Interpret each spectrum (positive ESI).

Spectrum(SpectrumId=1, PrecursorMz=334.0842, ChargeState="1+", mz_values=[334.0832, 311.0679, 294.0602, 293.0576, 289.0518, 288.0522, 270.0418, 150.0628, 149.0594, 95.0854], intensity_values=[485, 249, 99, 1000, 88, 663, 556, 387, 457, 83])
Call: Fragments with one fitting formula: 95.0854 C7H11+. It comes off at 6.0 min.

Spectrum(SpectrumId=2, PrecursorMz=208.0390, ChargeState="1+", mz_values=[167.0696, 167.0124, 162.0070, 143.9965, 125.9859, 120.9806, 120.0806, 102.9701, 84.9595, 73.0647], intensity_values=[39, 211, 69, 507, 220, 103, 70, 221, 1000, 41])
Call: Probably not a sample metabolite as such: calcium adduct ion, CaC7H10N3O2+. (p = 0.63). It comes off at 6.0 min.

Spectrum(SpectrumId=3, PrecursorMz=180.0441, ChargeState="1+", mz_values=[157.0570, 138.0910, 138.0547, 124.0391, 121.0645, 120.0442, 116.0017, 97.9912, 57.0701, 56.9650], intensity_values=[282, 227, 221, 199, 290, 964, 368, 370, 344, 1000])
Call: Probably not a sample metabolite as such: calcium adduct ion, CaC6H10N3O+. A better scan would help confirm this. (p = 0.92). It comes off at 6.0 min.

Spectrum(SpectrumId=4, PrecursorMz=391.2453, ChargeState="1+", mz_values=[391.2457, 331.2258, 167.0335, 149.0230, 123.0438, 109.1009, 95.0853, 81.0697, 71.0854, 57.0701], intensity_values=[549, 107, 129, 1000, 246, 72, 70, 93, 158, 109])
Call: C23H35O5+; most likely C23H34O5 as [M+H]+. No structure assigned. (p = 0.83). It comes off at 6.0 min.
Assigned peaks: 57.0701 C4H9+; 71.0854 C5H11+; 81.0697 C6H9+; 95.0853 C7H11+; 109.1009 C8H13+; 123.0438 C7H7O2+; 149.0230 C8H5O3+; 167.0335 C8H7O4+; 331.2258 C21H31O3+ (loss of C2H4O2); 391.2457 precursor

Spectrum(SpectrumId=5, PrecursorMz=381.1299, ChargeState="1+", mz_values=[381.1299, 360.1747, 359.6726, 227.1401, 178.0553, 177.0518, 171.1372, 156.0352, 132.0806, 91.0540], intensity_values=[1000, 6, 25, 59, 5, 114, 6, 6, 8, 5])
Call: C20H22NaO6+; most likely C20H22O6 as [M+Na]+. No structure assigned. (p = 0.76). It comes off at 6.0 min.
Assigned peaks: 91.0540 C7H7+; 177.0518 C8H10NaO3+; 381.1299 precursor

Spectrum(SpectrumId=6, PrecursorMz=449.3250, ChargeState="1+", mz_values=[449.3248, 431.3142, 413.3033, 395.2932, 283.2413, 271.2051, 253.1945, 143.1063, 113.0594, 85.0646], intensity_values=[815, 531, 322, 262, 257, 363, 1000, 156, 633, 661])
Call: Tentative composition C27H45O5+. (p = 0.59). It comes off at 6.0 min.
Assigned peaks: 85.0646 C5H9O+; 113.0594 C6H9O2+; 143.1063 C8H15O2+; 271.2051 C19H27O+; 283.2413 C21H31+; 395.2932 C27H39O2+ (loss of 3 H2O); 413.3033 C27H41O3+ (loss of 2 H2O); 431.3142 C27H43O4+ (loss of H2O); 449.3248 precursor

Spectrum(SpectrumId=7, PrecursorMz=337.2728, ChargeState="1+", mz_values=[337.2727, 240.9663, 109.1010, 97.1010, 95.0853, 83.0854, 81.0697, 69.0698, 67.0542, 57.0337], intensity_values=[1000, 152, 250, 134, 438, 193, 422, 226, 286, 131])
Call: Tentatively the lipid MG 18:2 (C21H38O4, [M+H-H2O]+). (p = 0.69). It comes off at 6.0 min.
Assigned peaks: 57.0337 C3H5O+; 67.0542 C5H7+; 69.0698 C5H9+; 81.0697 C6H9+; 83.0854 C6H11+; 95.0853 C7H11+; 97.1010 C7H13+; 109.1010 C8H13+; 337.2727 precursor

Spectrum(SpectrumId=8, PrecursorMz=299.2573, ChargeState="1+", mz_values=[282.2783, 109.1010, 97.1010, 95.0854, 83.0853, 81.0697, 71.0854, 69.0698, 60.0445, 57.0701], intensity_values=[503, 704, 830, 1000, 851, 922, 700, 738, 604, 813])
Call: C18H35O3+; most likely C18H34O3 as [M+H]+. No structure assigned. (p = 0.83). It comes off at 6.0 min.
Possible structures for C18H34O3 [M+H]+ (probability): 46% 9-Oxooctadecanoic acid, CCCCCCCCCC(=O)CCCCCCCC(=O)O; 5% 10-Oxooctadecanoic acid, CCCCCCCCC(=O)CCCCCCCCC(=O)O; 4% FA 18:1+1O, CCCCCCCCC1OC1CCCCCCCC(=O)O; 45% something else
Assigned peaks: 57.0701 C4H9+; 69.0698 C5H9+; 71.0854 C5H11+; 81.0697 C6H9+; 83.0853 C6H11+; 95.0854 C7H11+; 97.1010 C7H13+; 109.1010 C8H13+

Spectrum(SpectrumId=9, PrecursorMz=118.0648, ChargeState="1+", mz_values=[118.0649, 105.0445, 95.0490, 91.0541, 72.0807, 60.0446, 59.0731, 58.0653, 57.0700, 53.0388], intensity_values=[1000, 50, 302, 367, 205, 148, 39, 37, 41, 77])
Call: Tentative composition C8H8N+. It comes off at 6.1 min.

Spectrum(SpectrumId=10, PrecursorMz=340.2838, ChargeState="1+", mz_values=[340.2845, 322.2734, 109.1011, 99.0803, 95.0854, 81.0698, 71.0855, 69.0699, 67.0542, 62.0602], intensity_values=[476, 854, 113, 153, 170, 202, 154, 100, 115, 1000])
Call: C20H38NO3+; most likely C20H37NO3 as [M+H]+. No structure assigned. (p = 0.92). It comes off at 6.1 min.
Assigned peaks: 62.0602 C2H8NO+; 67.0542 C5H7+; 69.0699 C5H9+; 71.0855 C5H11+; 81.0698 C6H9+; 95.0854 C7H11+; 99.0803 C6H11O+; 109.1011 C8H13+; 322.2734 C20H36NO2+ (loss of H2O); 340.2845 precursor

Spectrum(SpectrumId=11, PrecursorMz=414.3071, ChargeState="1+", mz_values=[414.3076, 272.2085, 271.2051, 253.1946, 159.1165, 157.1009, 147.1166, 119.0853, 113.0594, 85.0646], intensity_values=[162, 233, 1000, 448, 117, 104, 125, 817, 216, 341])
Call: Fragments with one fitting formula: 159.1165 C12H15+, 157.1009 C12H13+, 147.1166 C11H15+, 119.0853 C9H11+, 113.0594 C6H9O2+, 85.0646 C5H9O+. It comes off at 6.1 min.

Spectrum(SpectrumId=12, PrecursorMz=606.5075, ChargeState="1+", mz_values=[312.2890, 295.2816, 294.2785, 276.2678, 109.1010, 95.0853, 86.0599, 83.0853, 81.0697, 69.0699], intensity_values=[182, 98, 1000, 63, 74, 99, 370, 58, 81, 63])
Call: Candidate ion formulas, none certain: C37H68NO5+ (82% of fragment height). Under C37H68NO5+: assigned ions: 312.2890 C19H38NO2+, 294.2785 C19H36NO+, 276.2678 C19H34N+, 109.1010 C8H13+, 95.0853 C7H11+, 83.0853 C6H11+, 81.0697 C6H9+, 69.0699 C5H9+. It comes off at 6.1 min.

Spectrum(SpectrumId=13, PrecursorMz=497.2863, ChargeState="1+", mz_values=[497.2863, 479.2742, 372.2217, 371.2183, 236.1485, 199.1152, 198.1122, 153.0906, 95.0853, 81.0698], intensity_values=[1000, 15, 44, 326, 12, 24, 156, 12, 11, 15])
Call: C28H42NaO6+; most likely C28H42O6 as [M+Na]+. No structure assigned. (p = 0.83). It comes off at 6.1 min.
Assigned peaks: 81.0698 C6H9+; 371.2183 C21H32NaO4+; 497.2863 precursor

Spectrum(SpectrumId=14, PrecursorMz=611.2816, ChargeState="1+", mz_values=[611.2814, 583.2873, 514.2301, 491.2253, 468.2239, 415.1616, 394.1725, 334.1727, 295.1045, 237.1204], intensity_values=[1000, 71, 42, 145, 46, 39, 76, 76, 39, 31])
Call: Tentative composition C33H40N4NaO6+. (p = 0.58). It comes off at 6.2 min.
Possible structures for C33H40N4O6 [M+Na]+ (probability): 13% CC(C)C1NC(=O)C2CCCN2C(=O)C(Cc2ccccc2)NC(=O)C(Cc2ccccc2)OC(=O)C2CCCN2C1=O (in silico); 87% something else
Assigned peaks: 237.1204 C10H18N2NaO3+; 295.1045 C15H16N2NaO3+; 334.1727 C15H25N3NaO4+; 394.1725 C20H25N3NaO4+; 468.2239 C27H31N3NaO3+; 491.2253 C25H32N4NaO5+; 514.2301 C28H33N3NaO5+ (loss of C5H7NO); 583.2873 C32H40N4NaO5+ (loss of CO); 611.2814 precursor

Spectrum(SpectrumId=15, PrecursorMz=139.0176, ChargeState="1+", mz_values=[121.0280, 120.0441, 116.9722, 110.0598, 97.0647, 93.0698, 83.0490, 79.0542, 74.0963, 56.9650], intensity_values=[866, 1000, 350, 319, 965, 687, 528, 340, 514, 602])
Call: Probably not a sample metabolite as such: calcium adduct ion, CaC4H7N2O+. A better scan would help confirm this. (p = 0.77). It comes off at 6.2 min.

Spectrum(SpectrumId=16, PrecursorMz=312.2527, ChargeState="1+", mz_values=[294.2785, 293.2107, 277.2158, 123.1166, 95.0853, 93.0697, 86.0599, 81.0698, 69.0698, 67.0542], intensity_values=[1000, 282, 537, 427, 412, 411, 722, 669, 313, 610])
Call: Composition C18H34NO3+; not identified further. (p = 0.98). It comes off at 6.2 min.
Assigned peaks: 67.0542 C5H7+; 69.0698 C5H9+; 81.0698 C6H9+; 93.0697 C7H9+; 95.0853 C7H11+; 123.1166 C9H15+; 277.2158 C18H29O2+ (loss of H2O + NH3)

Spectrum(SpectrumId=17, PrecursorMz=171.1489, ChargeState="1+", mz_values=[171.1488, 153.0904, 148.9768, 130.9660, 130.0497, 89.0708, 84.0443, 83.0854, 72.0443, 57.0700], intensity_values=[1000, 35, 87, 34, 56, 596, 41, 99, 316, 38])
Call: [M+H]+ of C9H18N2O; best candidate, uncertain: 3-Cyclohexyl-1,1-dimethylurea, CN(C)C(=O)NC1CCCCC1. (p = 0.62). It comes off at 6.2 min.
Possible structures for C9H18N2O [M+H]+ (probability): 62% 3-Cyclohexyl-1,1-dimethylurea, CN(C)C(=O)NC1CCCCC1; 38% something else
Assigned peaks: 57.0700 C4H9+; 72.0443 C3H6NO+ (loss of C6H13N); 83.0854 C6H11+ (loss of C3H8N2O); 84.0443 C4H6NO+ (loss of C5H13N); 89.0708 C3H9N2O+ (loss of C6H10); 171.1488 precursor

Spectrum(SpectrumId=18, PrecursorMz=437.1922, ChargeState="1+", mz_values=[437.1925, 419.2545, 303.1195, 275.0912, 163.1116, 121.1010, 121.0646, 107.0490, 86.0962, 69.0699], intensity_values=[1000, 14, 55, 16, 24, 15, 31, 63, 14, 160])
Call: Fragments with one fitting formula: 163.1116 C11H15O+, 121.0646 C8H9O+, 107.0490 C7H7O+, 86.0962 C5H12N+, 69.0699 C5H9+. Candidate ion formulas, none certain: C24H30NaO6+ (91% of fragment height). It comes off at 6.3 min.

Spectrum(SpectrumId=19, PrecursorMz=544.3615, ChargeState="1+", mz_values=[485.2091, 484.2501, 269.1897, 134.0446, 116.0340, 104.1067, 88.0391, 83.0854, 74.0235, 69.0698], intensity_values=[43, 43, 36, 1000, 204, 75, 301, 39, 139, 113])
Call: Tentative composition C32H50NO6+. Another ion of the same compound would help confirm this. (p = 0.77). It comes off at 6.3 min.
Assigned peaks: 69.0698 C5H9+; 74.0235 C2H4NO2+; 88.0391 C3H6NO2+; 104.1067 C5H14NO+; 116.0340 C4H6NO3+; 134.0446 C4H8NO4+

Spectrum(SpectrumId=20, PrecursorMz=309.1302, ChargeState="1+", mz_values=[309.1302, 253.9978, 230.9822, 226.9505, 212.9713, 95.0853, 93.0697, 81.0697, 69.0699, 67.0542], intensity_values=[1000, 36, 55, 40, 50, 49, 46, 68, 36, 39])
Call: Tentative composition C14H22NaO6+. A better scan would help confirm this. (p = 0.71). It comes off at 6.3 min.
Assigned peaks: 67.0542 C5H7+; 69.0699 C5H9+; 81.0697 C6H9+; 93.0697 C7H9+; 95.0853 C7H11+; 309.1302 precursor

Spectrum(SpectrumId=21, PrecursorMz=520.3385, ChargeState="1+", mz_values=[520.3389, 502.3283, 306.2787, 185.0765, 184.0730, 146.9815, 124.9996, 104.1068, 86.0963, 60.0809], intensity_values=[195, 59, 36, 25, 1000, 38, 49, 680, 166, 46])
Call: C26H51NO7P+; most likely C26H50NO7P as [M+H]+. No structure assigned. Class: Glycerophospholipids. (p = 0.95). It comes off at 6.3 min.
Assigned peaks: 60.0809 C3H10N+; 86.0963 C5H12N+; 104.1068 C5H14NO+; 124.9996 C2H6O4P+; 184.0730 C5H15NO4P+; 502.3283 C26H49NO6P+ (loss of H2O); 520.3389 precursor

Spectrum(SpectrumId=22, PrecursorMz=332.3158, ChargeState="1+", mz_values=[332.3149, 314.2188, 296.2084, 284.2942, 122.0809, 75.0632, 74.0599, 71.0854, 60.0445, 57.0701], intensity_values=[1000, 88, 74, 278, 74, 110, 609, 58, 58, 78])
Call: Tentative composition C19H42NO3+. A better scan would help confirm this. (p = 0.80). It comes off at 6.3 min.
Possible structures for C19H42NO3 [M]+ (probability): 10% CCCCCCCCCCCCCCC[N+](O)(CCO)CCO (in silico); 90% something else
Assigned peaks: 57.0701 C4H9+; 60.0445 C2H6NO+; 71.0854 C5H11+; 74.0599 C3H8NO+; 122.0809 C4H12NO3+; 284.2942 C18H38NO+ (loss of CH4O2); 332.3149 precursor

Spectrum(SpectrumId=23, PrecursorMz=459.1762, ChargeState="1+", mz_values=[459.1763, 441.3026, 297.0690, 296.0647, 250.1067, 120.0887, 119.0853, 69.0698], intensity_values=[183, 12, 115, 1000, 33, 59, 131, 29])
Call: C26H28NaO6+; most likely C26H28O6 as [M+Na]+. No structure assigned. (p = 0.85). It comes off at 6.4 min.
Assigned peaks: 119.0853 C9H11+; 296.0647 C15H13NaO5+•; 459.1763 precursor

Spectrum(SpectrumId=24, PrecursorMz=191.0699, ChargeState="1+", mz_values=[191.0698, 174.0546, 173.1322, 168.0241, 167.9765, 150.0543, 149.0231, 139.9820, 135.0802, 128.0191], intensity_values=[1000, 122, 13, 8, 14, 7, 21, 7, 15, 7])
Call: Probably not a sample metabolite as such: calcium adduct ion, CaC5H15N2O3+. (p = 0.57). It comes off at 6.4 min.

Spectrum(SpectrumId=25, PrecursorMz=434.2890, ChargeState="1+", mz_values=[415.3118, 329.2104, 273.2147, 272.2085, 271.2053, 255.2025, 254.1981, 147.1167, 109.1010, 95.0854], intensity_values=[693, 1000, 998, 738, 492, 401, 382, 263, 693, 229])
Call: C25H40NO5+; most likely C25H36O5 as [M+NH4]+. No structure assigned. (p = 0.83). It comes off at 6.4 min.
Assigned peaks: 95.0854 C7H11+; 109.1010 C8H13+; 147.1167 C11H15+; 271.2053 C19H27O+; 329.2104 C21H29O3+

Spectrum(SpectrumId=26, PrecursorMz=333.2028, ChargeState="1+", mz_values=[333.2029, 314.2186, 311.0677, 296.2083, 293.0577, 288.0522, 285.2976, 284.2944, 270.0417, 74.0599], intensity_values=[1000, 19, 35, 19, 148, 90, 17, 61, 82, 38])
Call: Tentative composition C18H30NaO4+. A better scan would help confirm this. It comes off at 6.4 min.

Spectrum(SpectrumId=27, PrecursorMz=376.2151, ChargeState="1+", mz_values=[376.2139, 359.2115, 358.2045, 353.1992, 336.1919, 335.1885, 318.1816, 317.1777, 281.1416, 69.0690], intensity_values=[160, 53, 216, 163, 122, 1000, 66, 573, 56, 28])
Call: Mass differences fit H2O to 358.2045. Candidate ion formulas, none certain: C18H34NO5S+ (73% of fragment height). It comes off at 6.4 min.

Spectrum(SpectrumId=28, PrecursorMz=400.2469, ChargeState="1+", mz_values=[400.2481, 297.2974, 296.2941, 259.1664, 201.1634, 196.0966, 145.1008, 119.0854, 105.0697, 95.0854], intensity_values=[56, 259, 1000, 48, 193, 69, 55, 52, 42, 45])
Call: Composition C24H34NO4+; not identified further. Much of the strong signal is not assigned to this ion. It comes off at 6.4 min.

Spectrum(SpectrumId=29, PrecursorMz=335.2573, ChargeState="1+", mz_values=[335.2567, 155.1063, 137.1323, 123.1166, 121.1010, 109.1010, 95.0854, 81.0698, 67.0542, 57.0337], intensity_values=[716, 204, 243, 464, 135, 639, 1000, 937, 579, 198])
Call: Tentatively the lipid MG 18:3 (C21H36O4, [M+H-H2O]+). (p = 0.64). It comes off at 6.4 min.
Assigned peaks: 57.0337 C3H5O+; 67.0542 C5H7+; 81.0698 C6H9+; 95.0854 C7H11+; 109.1010 C8H13+; 123.1166 C9H15+; 137.1323 C10H17+; 155.1063 C9H15O2+; 335.2567 precursor

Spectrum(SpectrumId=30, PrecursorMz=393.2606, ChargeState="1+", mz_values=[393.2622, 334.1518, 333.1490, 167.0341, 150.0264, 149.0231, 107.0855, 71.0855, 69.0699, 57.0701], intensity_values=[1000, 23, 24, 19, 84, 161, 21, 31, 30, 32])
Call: Tentative composition C21H38NaO5+. A better scan would help confirm this. It comes off at 6.5 min.

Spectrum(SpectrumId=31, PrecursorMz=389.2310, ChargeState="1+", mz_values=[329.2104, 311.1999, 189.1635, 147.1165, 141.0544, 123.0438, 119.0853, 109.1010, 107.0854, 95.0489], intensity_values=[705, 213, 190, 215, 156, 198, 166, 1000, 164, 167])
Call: C23H33O5+; most likely C23H32O5 as [M+H]+. No structure assigned. (p = 0.89). It comes off at 6.5 min.
Possible structures for C23H32O5 [M+H]+ (probability): 11% Tricycloalternarene b, CC(=O)OCC(C)=CCCC(C)C1=CCC2(C)OC3=C(CC12)C(=O)C(O)CC3; 4% CC(=O)OC(C)(C)C=CCC(C)C1=CCC2(C)OC3=C(CC12)C(=O)C(O)CC3 (in silico); 4% CC(=O)OCC(C)=CCCC(C)C1=CCC2(C)OC3=C(CC12)C(=O)CCC3O (in silico); 81% something else
Assigned peaks: 95.0489 C6H7O+; 107.0854 C8H11+; 109.1010 C8H13+; 119.0853 C9H11+; 123.0438 C7H7O2+; 141.0544 C7H9O3+; 147.1165 C11H15+; 189.1635 C14H21+; 311.1999 C21H27O2+ (loss of C2H6O3); 329.2104 C21H29O3+ (loss of C2H4O2)

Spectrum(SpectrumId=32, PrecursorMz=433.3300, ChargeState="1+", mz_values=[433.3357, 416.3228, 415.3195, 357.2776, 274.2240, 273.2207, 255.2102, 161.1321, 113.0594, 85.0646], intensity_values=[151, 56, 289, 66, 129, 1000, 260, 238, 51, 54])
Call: Tentatively Barbourgenin, CC1C2C(CC3C4CCC5CC(O)CCC5(C)C4CCC32C)OC12CCC(CO)CO2 or a related isomer (C27H44O4, [M+H]+). (p = 0.51). It comes off at 6.5 min.
Possible structures for C27H44O4 [M+H]+ (probability): 5% Barbourgenin, CC1C2C(CC3C4CCC5CC(O)CCC5(C)C4CCC32C)OC12CCC(CO)CO2; 5% CC1C2C(CC3C4CCC5CC(O)CCC5(C)C4CCC32C)OC12CCC(C)(O)CO2; 4% CC1COC2(OC3CC4C5CCC6CC(O)CCC6(C)C5CCC4(C)C3C2C)C(O)C1; 3% CC1COC(C2(O)OC3CC4C5CCC6CC(O)CCC6(C)C5CCC4(C)C3C2C)C1; 83% something else
Assigned peaks: 85.0646 C5H9O+; 113.0594 C6H9O2+; 161.1321 C12H17+; 255.2102 C19H27+; 273.2207 C19H29O+; 357.2776 C24H37O2+ (loss of C3H8O2); 415.3195 C27H43O3+ (loss of H2O)

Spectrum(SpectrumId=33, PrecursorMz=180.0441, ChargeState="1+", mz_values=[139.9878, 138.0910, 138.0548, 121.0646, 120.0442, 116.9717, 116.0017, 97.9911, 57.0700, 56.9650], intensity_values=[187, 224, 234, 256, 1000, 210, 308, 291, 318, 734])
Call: Fragments with one fitting formula: 57.0700 C4H9+. It comes off at 6.5 min.

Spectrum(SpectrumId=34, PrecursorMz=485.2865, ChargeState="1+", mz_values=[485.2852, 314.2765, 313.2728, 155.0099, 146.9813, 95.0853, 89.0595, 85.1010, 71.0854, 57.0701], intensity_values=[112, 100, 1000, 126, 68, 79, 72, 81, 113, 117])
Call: Tentatively the lipid LPG 16:0 (C22H45O9P, [M+H]+). (p = 0.65). It comes off at 6.5 min.
Assigned peaks: 57.0701 C4H9+; 71.0854 C5H11+; 85.1010 C6H13+; 89.0595 C4H9O2+; 95.0853 C7H11+; 155.0099 C3H8O5P+; 313.2728 C19H37O3+; 485.2852 precursor

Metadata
Species: Alternaria
Acquired on: Q Exactive
Study design: Nearly 200 Alternaria isolates from a citizen-science soil collection were cultured in duplicate on Cheerios solid medium and extracted with ethyl acetate. LC-MS/MS profiling was used to assess chemical feature and scaffold diversity across ITS-based clades.
Material: fungal culture extract
Extract: ethyl acetate
Time: 3 weeks
Method: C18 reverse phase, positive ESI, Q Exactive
Title: Chemical and Genetic Fungal Diversity
MassIVE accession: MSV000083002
